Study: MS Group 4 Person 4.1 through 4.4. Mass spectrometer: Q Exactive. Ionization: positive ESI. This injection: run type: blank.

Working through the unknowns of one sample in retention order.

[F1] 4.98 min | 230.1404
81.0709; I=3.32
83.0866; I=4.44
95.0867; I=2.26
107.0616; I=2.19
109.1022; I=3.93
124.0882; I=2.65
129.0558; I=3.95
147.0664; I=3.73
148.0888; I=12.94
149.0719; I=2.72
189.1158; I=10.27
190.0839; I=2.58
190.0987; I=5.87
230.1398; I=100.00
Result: Ion formula probably C12H16N5+. The call may need more than this one scan.

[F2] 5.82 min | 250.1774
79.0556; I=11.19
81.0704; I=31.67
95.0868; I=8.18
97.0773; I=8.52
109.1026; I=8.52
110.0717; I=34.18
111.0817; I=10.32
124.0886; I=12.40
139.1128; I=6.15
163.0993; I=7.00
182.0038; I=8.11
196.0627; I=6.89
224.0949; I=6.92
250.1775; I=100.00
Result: Fragments with one fitting formula: 139.1128 C9H15O+, 81.0704 C6H9+.

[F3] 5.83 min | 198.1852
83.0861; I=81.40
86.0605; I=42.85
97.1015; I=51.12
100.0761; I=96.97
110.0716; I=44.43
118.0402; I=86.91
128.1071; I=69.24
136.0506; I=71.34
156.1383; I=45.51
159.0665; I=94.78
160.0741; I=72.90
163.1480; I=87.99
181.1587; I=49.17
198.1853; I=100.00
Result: Ion C12H24NO+, likely [M+H]+ of C12H23NO; structure open.

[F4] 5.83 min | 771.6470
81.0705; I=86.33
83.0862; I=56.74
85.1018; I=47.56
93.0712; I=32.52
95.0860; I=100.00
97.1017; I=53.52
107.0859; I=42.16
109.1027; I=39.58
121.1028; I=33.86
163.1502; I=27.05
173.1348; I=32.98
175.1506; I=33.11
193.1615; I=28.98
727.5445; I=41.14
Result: Fragments with one fitting formula: 107.0859 C8H11+, 97.1017 C7H13+, 95.0860 C7H11+, 85.1018 C6H13+, 83.0862 C6H11+, 81.0705 C6H9+.

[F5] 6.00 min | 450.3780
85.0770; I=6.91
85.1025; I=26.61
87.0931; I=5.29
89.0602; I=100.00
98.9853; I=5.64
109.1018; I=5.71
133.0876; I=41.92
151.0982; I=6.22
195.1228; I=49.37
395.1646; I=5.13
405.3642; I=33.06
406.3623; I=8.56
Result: Fragments with one fitting formula: 151.0982 C7H11N4+, 109.1018 C8H13+, 89.0602 C4H9O2+. Often a marker: 89.0602 (polyethylene glycol unit); isomers are possible.

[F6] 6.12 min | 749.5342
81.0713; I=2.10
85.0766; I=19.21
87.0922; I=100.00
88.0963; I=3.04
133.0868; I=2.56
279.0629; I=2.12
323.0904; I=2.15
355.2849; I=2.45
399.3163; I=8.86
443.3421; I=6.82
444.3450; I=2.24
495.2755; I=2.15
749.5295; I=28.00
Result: Fragments with one fitting formula: 87.0922 C4H11N2+, 85.0766 C4H9N2+.

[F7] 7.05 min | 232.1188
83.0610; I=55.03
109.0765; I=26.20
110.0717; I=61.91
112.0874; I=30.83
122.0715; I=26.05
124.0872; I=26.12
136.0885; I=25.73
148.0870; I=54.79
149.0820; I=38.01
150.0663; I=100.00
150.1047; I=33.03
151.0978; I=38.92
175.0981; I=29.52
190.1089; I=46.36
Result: Candidate ion formulas, none certain: C11H14N5O+ 0.62. Top candidate: [M+H]+ of C11H13N5O. Under C11H14N5O+: fragments: 190.1089 C9H12N5+, 175.0981 C9H11N4+, 151.0978 C7H11N4+, 150.0663 C7H8N3O+, 149.0820 C7H9N4+, 148.0870 C8H10N3+, 124.0872 C6H10N3+, 122.0715 C6H8N3+, 112.0874 C5H10N3+, 110.0717 C5H8N3+, 109.0765 C6H9N2+, 83.0610 C4H7N2+. Losses from the precursor: C2H2O to 190.1089.

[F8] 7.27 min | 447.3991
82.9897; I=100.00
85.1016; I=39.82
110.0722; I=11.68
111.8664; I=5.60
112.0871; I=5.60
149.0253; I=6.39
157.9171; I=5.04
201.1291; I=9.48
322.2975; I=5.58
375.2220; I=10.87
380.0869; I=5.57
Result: Fragments with one fitting formula: 112.0871 C5H10N3+, 85.1016 C6H13+.

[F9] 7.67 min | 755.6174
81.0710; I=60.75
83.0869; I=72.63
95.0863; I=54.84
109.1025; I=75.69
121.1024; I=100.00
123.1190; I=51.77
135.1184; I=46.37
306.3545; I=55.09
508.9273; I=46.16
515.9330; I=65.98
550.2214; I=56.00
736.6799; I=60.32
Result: Ion formula probably C48H83O6+.
